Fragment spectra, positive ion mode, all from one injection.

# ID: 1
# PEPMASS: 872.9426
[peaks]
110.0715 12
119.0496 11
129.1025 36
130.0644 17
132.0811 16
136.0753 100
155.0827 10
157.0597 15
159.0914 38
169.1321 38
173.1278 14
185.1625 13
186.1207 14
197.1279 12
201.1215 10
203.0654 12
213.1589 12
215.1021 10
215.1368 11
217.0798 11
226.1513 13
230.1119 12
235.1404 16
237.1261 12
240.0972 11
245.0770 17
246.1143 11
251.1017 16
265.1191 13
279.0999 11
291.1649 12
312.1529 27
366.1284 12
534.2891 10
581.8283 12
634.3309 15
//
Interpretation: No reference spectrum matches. No formula scored well. Low-mass fragments fit 132.0811 C9H10N+, 130.0644 C9H8N+. Often a marker: 130.0644 (indole methylene); isomers are possible. It comes off at 5.5 min.

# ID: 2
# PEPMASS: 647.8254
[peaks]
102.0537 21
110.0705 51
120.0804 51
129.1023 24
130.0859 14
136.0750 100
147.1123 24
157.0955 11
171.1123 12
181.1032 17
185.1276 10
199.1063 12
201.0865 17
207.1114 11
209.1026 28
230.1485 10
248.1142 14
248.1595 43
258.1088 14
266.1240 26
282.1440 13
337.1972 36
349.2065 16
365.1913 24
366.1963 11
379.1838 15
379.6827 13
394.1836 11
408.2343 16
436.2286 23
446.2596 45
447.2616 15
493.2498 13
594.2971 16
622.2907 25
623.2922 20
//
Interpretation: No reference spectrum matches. No formula scored well. Low-mass fragments fit 102.0537 C4H8NO2+. It comes off at 5.5 min.

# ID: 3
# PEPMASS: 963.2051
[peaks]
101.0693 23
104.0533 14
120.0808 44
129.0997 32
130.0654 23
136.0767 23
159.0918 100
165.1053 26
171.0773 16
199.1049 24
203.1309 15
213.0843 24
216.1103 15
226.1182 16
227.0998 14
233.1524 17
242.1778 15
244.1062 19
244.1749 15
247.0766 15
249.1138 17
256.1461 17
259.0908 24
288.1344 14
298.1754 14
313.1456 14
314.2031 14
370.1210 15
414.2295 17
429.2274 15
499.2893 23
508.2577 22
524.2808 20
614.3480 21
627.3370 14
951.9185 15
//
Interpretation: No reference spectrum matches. No formula scored well. Low-mass fragments fit 130.0654 C9H8N+, 101.0693 C4H9N2O+. Often a marker: 130.0654 (indole methylene); isomers are possible. It comes off at 5.6 min.

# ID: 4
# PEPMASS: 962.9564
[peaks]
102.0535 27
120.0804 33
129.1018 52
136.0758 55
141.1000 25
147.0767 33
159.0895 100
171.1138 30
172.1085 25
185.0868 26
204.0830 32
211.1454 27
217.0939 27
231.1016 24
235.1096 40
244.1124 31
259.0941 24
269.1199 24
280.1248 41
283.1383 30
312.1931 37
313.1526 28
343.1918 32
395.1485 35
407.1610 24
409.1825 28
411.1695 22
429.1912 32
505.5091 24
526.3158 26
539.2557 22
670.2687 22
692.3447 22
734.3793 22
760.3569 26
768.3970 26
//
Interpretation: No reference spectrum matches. No formula scored well. Low-mass fragments fit 102.0535 C4H8NO2+. It comes off at 5.6 min.

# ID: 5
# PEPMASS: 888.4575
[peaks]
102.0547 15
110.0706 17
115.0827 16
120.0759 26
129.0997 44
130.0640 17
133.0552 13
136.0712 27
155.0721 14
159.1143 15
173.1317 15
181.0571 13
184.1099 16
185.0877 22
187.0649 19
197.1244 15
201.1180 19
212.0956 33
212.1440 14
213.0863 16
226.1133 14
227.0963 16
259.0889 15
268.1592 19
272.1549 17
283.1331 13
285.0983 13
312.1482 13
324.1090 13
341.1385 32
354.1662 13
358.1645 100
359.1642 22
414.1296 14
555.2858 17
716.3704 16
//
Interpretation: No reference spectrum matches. No formula scored well. Low-mass fragments fit 173.1317 C13H17+, 102.0547 C4H8NO2+. It comes off at 5.7 min.

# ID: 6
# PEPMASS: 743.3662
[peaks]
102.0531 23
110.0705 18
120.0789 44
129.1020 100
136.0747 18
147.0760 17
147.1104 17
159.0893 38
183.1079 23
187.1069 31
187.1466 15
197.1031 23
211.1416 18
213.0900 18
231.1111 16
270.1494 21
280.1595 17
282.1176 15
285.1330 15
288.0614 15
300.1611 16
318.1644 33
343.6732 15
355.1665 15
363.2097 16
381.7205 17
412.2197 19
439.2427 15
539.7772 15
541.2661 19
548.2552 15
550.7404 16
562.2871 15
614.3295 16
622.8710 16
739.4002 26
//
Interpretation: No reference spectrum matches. No formula scored well. It comes off at 5.8 min.

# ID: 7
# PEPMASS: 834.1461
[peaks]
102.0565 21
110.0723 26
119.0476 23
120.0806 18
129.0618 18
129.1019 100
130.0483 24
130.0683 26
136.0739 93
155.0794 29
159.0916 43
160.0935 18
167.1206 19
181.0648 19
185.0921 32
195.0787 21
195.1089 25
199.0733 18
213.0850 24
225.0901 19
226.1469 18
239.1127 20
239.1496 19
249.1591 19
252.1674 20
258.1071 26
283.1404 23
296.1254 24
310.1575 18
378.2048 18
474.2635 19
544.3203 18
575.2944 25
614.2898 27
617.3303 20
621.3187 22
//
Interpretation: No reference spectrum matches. No formula scored well. It comes off at 5.8 min.

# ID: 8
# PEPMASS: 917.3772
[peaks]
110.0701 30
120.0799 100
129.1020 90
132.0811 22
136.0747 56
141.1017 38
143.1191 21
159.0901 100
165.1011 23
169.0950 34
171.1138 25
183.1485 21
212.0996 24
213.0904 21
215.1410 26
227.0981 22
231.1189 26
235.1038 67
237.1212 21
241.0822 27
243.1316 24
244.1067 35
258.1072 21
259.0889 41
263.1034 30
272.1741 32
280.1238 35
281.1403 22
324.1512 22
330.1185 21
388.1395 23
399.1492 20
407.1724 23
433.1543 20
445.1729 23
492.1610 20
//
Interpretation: Ion formula probably C48H53N8O11+. Estimated probability 0.59. It comes off at 5.8 min.
Chance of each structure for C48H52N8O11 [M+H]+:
23% NC(Cc1c[nH]c2ccccc12)C(=O)NC(CO)C(=O)NC(Cc1ccccc1)C(=O)NC(Cc1ccc(O)cc1)C(=O)NC(CCC(=O)O)C(=O)NC(Cc1c[nH]c2ccccc12)C(=O)O
77% not listed
Annotated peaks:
m/z 110.0701 C5H8N3+
m/z 132.0811 C9H10N+
m/z 136.0747 C8H10NO+
m/z 141.1017 C7H13N2O+
m/z 159.0901 C10H11N2+
m/z 165.1011 C9H13N2O+
m/z 183.1485 C10H19N2O+
m/z 213.0904 C14H13O2+
m/z 231.1189 C7H15N6O3+
m/z 244.1067 C13H14N3O2+
m/z 272.1741 C16H22N3O+
m/z 280.1238 C8H18N5O6+
m/z 324.1512 C10H22N5O7+

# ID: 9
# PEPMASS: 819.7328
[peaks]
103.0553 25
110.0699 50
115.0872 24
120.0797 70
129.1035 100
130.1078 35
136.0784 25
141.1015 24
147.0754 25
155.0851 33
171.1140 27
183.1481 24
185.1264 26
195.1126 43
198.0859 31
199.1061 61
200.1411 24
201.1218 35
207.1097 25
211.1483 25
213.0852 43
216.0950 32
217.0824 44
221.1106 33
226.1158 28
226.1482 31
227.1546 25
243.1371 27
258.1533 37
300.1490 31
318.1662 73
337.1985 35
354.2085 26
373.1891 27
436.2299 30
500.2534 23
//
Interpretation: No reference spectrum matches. No formula scored well. Low-mass fragments fit 155.0851 C12H11+, 147.0754 C5H11N2O3+, 115.0872 C5H11N2O+. It comes off at 5.8 min.

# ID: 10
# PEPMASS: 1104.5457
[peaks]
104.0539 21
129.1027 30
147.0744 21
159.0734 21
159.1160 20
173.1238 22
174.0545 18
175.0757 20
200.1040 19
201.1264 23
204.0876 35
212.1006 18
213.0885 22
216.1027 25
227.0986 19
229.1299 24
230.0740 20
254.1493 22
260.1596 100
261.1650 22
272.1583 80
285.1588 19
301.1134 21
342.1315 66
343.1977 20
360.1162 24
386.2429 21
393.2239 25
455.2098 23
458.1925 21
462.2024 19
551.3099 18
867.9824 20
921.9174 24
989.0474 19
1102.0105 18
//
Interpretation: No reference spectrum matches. No formula scored well. Low-mass fragments fit 159.1160 C12H15+. It comes off at 5.9 min.

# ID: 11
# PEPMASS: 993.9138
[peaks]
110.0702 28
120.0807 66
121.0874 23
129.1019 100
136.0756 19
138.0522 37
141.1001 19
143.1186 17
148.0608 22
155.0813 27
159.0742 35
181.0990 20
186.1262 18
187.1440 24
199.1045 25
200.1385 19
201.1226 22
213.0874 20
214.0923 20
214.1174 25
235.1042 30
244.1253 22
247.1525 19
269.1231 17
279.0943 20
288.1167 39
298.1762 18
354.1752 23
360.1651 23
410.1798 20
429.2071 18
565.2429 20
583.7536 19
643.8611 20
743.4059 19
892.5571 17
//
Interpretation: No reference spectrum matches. No formula scored well. Low-mass fragments fit 143.1186 C7H15N2O+. It comes off at 5.9 min.

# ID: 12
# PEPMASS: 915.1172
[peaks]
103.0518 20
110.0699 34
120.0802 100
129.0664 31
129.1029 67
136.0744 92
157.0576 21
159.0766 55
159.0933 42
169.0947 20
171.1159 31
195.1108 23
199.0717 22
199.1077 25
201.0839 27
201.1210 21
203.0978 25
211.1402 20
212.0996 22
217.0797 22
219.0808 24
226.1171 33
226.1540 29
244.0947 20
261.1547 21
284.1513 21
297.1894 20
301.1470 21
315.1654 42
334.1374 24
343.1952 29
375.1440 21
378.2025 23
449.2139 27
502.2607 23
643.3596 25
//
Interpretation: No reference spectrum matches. No formula scored well. It comes off at 5.9 min.

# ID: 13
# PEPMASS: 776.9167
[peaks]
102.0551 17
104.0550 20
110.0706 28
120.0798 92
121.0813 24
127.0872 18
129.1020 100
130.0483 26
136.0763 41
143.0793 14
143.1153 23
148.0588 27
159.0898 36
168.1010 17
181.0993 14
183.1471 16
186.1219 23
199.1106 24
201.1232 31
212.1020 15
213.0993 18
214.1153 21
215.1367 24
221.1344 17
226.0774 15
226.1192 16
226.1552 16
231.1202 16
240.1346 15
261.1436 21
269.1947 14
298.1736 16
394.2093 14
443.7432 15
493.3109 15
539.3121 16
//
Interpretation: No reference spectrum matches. No formula scored well. Low-mass fragments fit 136.0763 C8H10NO+, 127.0872 C6H11N2O+, 102.0551 C4H8NO2+. Often a marker: 136.0763 (tyrosine immonium); isomers are possible. It comes off at 6.0 min.

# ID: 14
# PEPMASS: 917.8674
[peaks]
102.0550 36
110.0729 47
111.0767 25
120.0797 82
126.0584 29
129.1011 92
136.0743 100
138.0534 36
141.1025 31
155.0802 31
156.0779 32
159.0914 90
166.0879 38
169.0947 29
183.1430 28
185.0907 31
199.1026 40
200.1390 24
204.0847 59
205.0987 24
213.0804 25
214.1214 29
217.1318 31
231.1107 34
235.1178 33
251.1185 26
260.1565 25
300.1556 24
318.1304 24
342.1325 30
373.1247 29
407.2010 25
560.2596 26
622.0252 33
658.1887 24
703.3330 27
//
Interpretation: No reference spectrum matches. No formula scored well. Low-mass fragments fit 141.1025 C7H13N2O+, 102.0550 C4H8NO2+. It comes off at 6.0 min.

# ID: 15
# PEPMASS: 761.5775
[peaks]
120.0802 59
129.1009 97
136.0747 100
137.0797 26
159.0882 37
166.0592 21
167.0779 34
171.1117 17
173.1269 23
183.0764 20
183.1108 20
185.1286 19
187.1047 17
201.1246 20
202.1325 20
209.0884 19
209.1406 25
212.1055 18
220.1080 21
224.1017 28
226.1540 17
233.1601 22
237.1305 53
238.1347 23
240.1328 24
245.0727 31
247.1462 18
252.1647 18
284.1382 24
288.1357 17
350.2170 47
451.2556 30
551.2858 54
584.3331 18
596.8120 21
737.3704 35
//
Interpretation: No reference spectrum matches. No formula scored well. It comes off at 6.1 min.

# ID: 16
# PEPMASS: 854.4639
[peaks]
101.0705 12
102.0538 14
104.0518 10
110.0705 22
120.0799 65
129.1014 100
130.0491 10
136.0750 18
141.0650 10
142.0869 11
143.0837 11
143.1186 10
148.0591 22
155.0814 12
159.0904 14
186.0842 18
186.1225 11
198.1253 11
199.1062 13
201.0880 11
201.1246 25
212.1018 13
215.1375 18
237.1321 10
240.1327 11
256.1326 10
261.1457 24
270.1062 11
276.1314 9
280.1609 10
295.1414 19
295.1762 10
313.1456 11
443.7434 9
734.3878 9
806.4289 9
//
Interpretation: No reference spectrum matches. No formula scored well. Low-mass fragments fit 143.1186 C7H15N2O+, 142.0869 C7H12NO2+, 130.0491 C5H8NO3+, 102.0538 C4H8NO2+, 101.0705 C4H9N2O+. It comes off at 6.1 min.

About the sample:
Species: Homo sapiens
Mass spectrometer: maXis
Material: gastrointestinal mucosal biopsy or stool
Method: aqueous extract, maXis
Dataset: Human dataset
